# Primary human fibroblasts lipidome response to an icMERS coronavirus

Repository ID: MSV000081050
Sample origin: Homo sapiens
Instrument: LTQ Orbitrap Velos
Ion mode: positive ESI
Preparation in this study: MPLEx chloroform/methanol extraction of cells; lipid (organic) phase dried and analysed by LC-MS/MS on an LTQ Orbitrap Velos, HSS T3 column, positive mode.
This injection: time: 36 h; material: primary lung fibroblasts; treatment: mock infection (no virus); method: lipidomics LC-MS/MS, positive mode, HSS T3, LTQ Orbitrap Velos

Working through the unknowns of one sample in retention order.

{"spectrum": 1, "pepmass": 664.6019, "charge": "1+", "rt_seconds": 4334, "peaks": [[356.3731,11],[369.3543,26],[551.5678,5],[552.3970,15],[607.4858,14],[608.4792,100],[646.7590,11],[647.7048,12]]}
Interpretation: Tentative composition C45H78NO2+. Some main peaks are unassigned, so the spectrum may be mixed.

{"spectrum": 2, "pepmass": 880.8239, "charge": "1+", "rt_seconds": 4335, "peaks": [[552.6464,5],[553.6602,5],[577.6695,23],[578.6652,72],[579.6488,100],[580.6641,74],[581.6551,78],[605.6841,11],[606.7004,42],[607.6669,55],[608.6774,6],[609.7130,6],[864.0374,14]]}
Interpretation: Tentative composition C55H108NO6+. The selected precursor is its M+2 isotope peak.

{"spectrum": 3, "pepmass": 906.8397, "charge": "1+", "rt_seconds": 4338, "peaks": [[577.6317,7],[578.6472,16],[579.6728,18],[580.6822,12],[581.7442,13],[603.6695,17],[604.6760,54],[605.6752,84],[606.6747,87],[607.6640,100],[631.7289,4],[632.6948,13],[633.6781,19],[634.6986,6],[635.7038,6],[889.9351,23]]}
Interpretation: Tentative composition C57H110NO6+. The selected precursor is its M+2 isotope peak.
